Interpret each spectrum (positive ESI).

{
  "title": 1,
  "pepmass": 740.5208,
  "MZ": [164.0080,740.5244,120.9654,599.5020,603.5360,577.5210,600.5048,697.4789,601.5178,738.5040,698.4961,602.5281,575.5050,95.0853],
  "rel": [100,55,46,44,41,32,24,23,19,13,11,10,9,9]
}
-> Best ion formula, uncertain: C39H76NNaO8P+. Likely class: Glycerophospholipids. RT = 563 s.
Peak formulas, by exact mass: 740.5244 C39H76NNaO8P+ (precursor); 697.4789 C37H71NaO8P+ (C2H5N lost); 601.5178 C37H70NaO4+; 599.5020 C37H68NaO4+; 577.5210 C37H69O4+; 575.5050 C37H67O4+; 164.0080 C2H8NNaO4P+; 95.0853 C7H11+

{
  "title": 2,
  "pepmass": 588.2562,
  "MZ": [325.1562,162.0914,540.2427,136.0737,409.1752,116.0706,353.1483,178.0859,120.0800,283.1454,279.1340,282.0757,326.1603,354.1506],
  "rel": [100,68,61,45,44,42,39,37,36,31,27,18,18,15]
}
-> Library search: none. Ranked ion formulas (unconfirmed): C27H43NO11P+ (score 0.18, explains 100%). Small ions: 116.0706 C5H10NO2+. RT = 191 s

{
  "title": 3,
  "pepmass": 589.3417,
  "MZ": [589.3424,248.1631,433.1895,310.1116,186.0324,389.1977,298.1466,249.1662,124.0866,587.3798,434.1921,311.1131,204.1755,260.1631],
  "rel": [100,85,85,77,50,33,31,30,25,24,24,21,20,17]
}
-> Ion C31H49N4O5S+, likely [M+H]+ of C31H48N4O5S; structure open. RT = 470 s.
Peak formulas, by exact mass: 589.3424 C31H49N4O5S+ (precursor); 433.1895 C21H29N4O4S+; 389.1977 C20H29N4O2S+; 298.1466 C15H24NO3S+; 260.1631 C16H22NO2+; 248.1631 C15H22NO2+; 124.0866 C6H10N3+

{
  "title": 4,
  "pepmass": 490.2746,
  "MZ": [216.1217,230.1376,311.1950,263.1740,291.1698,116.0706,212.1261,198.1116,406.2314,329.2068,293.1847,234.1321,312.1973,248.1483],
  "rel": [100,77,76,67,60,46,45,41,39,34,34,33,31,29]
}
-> Ion C22H40N3O9+, likely [M+H]+ of C22H39N3O9; structure open. Likely class: Carboxylic acids and derivatives. RT = 126 s.
Peak formulas, by exact mass: 406.2314 C21H32N3O5+ (CH8O4 lost); 311.1950 C16H27N2O4+; 293.1847 C16H25N2O3+; 263.1740 C15H23N2O2+; 248.1483 C11H22NO5+; 234.1321 C10H20NO5+; 230.1376 C11H20NO4+; 216.1217 C10H18NO4+; 212.1261 C11H18NO3+; 198.1116 C10H16NO3+; 116.0706 C5H10NO2+

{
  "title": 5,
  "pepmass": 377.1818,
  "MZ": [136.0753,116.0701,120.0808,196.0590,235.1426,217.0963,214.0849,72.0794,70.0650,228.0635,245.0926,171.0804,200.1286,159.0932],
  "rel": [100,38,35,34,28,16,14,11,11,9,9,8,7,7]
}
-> Tentatively Phe-Asn-Pro, NC(=O)CC(NC(=O)C(N)Cc1ccccc1)C(=O)N1CCCC1C(=O)O or a related isomer (C18H24N4O5, [M+H]+). Likely class: Carboxylic acids and derivatives. This scan alone may not settle the call. RT = 119 s.
Peak formulas, by exact mass: 245.0926 C13H13N2O3+; 235.1426 C13H19N2O2+; 228.0635 C13H10NO3+; 217.0963 C12H13N2O2+; 214.0849 C13H12NO2+; 200.1286 C10H18NO3+; 196.0590 C9H10NO4+; 171.0804 C12H11O+; 136.0753 C8H10NO+; 120.0808 C8H10N+; 116.0701 C5H10NO2+; 72.0794 C4H10N+; 70.0650 C4H8N+
Candidates for C18H24N4O5 [M+H]+, with the chance of each: Phe-Asn-Pro, NC(=O)CC(NC(=O)C(N)Cc1ccccc1)C(=O)N1CCCC1C(=O)O (55%); Asn-Phe-Pro, NC(=O)CC(N)C(=O)NC(Cc1ccccc1)C(=O)N1CCCC1C(=O)O (7%); not listed (38%)

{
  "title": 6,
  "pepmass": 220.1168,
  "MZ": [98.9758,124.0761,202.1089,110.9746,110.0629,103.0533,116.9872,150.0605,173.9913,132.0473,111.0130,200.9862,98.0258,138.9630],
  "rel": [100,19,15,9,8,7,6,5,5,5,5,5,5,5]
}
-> Best ion formula, uncertain: C9H18NO5+. This spectrum alone may not be enough to confirm it. Some main peaks are unassigned, so the spectrum may be mixed. RT = 44 s

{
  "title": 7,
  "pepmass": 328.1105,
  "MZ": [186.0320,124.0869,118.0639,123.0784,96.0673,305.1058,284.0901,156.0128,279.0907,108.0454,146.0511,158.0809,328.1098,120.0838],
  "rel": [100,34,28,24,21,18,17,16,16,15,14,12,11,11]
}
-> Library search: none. No formula scored well. RT = 236 s

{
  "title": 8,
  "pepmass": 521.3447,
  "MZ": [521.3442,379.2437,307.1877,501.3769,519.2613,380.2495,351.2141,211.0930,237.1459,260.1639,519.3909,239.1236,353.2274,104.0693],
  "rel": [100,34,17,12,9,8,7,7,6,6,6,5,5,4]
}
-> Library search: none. No formula scored well. Small ions: 104.0693 C4H10NO2+. RT = 535 s

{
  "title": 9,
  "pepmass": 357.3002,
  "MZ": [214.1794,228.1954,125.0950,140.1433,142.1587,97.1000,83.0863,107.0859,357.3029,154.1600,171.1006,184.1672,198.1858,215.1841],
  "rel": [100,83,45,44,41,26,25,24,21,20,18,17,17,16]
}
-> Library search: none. No formula scored well. Small ions: 142.1587 C9H20N+, 140.1433 C9H18N+, 107.0859 C8H11+, 97.1000 C7H13+, 83.0863 C6H11+. RT = 543 s

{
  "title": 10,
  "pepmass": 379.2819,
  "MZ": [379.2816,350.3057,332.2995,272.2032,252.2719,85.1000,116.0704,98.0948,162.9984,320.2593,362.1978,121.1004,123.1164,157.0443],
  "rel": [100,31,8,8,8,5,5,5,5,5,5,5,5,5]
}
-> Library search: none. No formula scored well. Small ions: 123.1164 C9H15+, 116.0704 C5H10NO2+, 98.0948 C6H12N+, 85.1000 C6H13+. RT = 541 s

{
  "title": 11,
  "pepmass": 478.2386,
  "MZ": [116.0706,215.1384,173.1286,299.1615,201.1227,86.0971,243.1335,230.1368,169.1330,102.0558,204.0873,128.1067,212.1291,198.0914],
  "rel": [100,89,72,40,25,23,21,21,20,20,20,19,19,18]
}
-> Ion C20H36N3O10+, likely [M+H]+ of C20H35N3O10; structure open. RT = 147 s.
Peak formulas, by exact mass: 243.1335 C11H19N2O4+; 230.1368 C11H20NO4+; 215.1384 C10H19N2O3+; 204.0873 C8H14NO5+; 201.1227 C9H17N2O3+; 198.0914 C13H12NO+; 173.1286 C8H17N2O2+; 169.1330 C9H17N2O+; 128.1067 C7H14NO+; 116.0706 C5H10NO2+; 102.0558 C4H8NO2+; 86.0971 C5H12N+

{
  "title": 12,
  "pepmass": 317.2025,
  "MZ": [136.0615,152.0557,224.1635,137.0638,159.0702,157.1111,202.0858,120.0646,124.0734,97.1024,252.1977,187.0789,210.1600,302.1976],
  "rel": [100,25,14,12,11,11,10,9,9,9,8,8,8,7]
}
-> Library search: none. No formula scored well. Small ions: 120.0646 C4H10NO3+. RT = 296 s

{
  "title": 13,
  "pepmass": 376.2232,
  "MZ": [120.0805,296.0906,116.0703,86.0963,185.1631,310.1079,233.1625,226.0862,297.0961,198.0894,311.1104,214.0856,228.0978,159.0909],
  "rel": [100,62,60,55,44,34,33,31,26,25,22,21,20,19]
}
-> Best ion formula, uncertain: C20H30N3O4+. RT = 164 s.
Peak formulas, by exact mass: 233.1625 C14H21N2O+; 228.0978 C9H14N3O4+; 214.0856 C13H12NO2+; 198.0894 C13H12NO+; 185.1631 C10H21N2O+; 159.0909 C10H11N2+; 120.0805 C8H10N+; 116.0703 C5H10NO2+; 86.0963 C5H12N+
Candidates for C20H29N3O4 [M+H]+, with the chance of each: Leu-Phe-Pro, CC(C)CC(N)C(=O)NC(Cc1ccccc1)C(=O)N1CCCC1C(=O)O (32%); Ile-Phe-Pro, CCC(C)C(N)C(=O)NC(Cc1ccccc1)C(=O)N1CCCC1C(=O)O (10%); Phe-Ile-Pro, CCC(C)C(NC(=O)C(N)Cc1ccccc1)C(=O)N1CCCC1C(=O)O (3%); not listed (55%)

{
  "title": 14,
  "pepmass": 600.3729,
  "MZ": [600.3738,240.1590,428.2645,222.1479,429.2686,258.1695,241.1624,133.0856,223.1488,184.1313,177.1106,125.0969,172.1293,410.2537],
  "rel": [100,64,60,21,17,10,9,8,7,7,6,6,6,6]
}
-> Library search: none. No formula scored well. Small ions: 125.0969 C8H13O+. RT = 364 s

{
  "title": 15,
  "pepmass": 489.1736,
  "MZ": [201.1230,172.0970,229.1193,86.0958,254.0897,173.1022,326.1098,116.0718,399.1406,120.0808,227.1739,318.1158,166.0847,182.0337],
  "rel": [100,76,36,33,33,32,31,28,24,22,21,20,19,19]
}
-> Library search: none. No formula scored well. Small ions: 120.0808 C8H10N+, 86.0958 C5H12N+. Possible markers: 120.0808 (phenylalanine immonium), 86.0958 (leucine or isoleucine immonium). RT = 193 s

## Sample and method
Species: Pseudomonas aeruginosa
Mass spectrometer: impact
Sample metadata: porcine gastric mucin % w/v: 0.5; setting: static 24-well plate, 37 C; medium: Soothill artificial sputum medium; time: 72 h; strain: PAO1
Data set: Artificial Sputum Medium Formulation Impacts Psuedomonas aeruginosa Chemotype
Keywords: artificial sputum medium, ASM, Biofilm
Repository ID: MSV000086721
